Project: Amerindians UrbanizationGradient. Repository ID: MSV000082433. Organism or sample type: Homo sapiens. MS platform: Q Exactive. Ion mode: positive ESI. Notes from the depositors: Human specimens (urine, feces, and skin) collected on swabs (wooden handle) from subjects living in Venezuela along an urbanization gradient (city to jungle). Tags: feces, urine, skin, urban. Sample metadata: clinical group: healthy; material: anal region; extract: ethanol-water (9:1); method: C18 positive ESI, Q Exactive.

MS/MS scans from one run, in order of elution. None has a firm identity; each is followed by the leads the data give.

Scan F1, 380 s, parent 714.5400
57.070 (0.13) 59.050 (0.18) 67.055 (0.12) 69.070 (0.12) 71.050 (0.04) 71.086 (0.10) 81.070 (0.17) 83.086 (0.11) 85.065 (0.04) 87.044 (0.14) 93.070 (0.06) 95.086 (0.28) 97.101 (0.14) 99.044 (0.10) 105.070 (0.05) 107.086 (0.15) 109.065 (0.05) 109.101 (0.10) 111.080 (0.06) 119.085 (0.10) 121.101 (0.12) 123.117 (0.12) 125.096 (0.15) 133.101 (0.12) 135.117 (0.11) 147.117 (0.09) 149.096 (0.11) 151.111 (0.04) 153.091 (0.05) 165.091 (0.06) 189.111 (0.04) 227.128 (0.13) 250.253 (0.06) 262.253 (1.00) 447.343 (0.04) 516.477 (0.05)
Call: Fragments with one fitting formula: 147.117 C11H15+, 135.117 C10H15+, 123.117 C9H15+, 119.085 C9H11+, 109.101 C8H13+, 107.086 C8H11+, 97.101 C7H13+, 95.086 C7H11+, 93.070 C7H9+, 87.044 C4H7O2+, 83.086 C6H11+, 81.070 C6H9+, 71.086 C5H11+, 69.070 C5H9+, 67.055 C5H7+, 59.050 C3H7O+, 57.070 C4H9+. Ranked ion formulas (unconfirmed): C40H77NO7P+, score 0.37. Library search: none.

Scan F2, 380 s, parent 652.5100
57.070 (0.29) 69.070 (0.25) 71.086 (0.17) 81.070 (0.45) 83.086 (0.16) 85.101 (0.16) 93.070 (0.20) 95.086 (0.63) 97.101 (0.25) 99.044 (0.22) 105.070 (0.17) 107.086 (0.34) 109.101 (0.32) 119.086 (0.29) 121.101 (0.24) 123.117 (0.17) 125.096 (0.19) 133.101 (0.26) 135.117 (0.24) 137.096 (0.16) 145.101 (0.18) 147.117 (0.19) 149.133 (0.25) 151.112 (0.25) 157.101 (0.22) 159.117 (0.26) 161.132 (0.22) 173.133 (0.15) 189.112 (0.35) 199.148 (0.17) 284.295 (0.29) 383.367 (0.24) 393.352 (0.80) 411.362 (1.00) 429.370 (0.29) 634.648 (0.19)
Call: Fragments with one fitting formula: 173.133 C13H17+, 161.132 C12H17+, 159.117 C12H15+, 157.101 C12H13+, 149.133 C11H17+, 147.117 C11H15+, 145.101 C11H13+, 135.117 C10H15+, 123.117 C9H15+, 119.086 C9H11+, 109.101 C8H13+, 107.086 C8H11+, 105.070 C8H9+, 97.101 C7H13+, 95.086 C7H11+, 93.070 C7H9+, 85.101 C6H13+, 83.086 C6H11+, 81.070 C6H9+, 71.086 C5H11+, 69.070 C5H9+, 57.070 C4H9+. Ranked ion formulas (unconfirmed): C45H66NO2+, score 0.23. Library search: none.

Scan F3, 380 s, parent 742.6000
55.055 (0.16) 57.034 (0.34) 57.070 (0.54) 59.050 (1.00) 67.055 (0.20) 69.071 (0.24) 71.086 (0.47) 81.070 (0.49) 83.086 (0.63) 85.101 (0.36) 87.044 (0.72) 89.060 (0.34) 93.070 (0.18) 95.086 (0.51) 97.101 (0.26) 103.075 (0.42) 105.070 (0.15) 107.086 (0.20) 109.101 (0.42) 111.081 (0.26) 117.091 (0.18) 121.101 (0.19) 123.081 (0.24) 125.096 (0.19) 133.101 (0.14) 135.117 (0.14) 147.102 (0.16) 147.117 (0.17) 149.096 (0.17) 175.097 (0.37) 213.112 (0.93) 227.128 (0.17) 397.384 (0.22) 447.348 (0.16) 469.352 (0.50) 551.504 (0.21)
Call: Ion formula probably C39H84NO11+. A better scan would help confirm this.
Candidates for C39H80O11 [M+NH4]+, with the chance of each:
- CCCCCCCCCCCCCOCC(C)OCC(C)OCC(C)OCC(C)OCC(C)OCC(C)OCCOCCOCCOCCO (0.13)
- CCCCCCCCCCCCCCCOCC(C)OCC(C)OCC(C)OCC(C)OCCOCCOCCOCCOCCOCCO (0.04)
- none of these (0.83)
Peaks:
- 55.055 C4H7+
- 57.034 C3H5O+
- 57.070 C4H9+
- 59.050 C3H7O+
- 67.055 C5H7+
- 69.071 C5H9+
- 71.086 C5H11+
- 81.070 C6H9+
- 83.086 C6H11+
- 85.101 C6H13+
- 87.044 C4H7O2+
- 93.070 C7H9+
- 95.086 C7H11+
- 97.101 C7H13+
- 103.075 C5H11O2+
- 105.070 C8H9+
- 107.086 C8H11+
- 109.101 C8H13+
- 111.081 C7H11O+
- 117.091 C6H13O2+
- 135.117 C10H15+
- 147.102 C7H15O3+
- 147.117 C11H15+
- 149.096 C10H13O+
- 175.097 C8H15O4+
- 213.112 C11H17O4+
- 227.128 C12H19O4+
- 397.384 C29H49+
